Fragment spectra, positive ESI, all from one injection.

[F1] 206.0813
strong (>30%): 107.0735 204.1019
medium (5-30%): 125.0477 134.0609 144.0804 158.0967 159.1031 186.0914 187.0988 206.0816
Best ion formula, uncertain: C11H12NO3+. Some main peaks are unassigned, so the spectrum may be mixed. RT = 23 s

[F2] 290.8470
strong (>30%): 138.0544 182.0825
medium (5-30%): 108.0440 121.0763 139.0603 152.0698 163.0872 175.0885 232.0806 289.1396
No annotation. RT = 15 s

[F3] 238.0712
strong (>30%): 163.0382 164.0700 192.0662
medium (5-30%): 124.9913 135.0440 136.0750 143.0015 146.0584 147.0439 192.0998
Losses from the precursor: CH2O2 to 192.0662, C2H2O3 to 164.0700. RT = 40 s

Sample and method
Organism: Coffea arabica
Instrument: maXis
Study design: Coffee products (ground, whole-bean and brewed) were profiled by untargeted LC-MS/MS as part of a food metabolomics class project. The design compares solid coffee extracts with brewed liquid coffee extracts across commercial products.
Method: C18 reverse phase UHPLC, maXis Impact HD, ESI positive
Latitude and longitude as deposited: 32.87 N, 117.23 W
Caffeine: caffeinated
Extract: ethanol-water (9:1)
Material: brewed liquid coffee
Data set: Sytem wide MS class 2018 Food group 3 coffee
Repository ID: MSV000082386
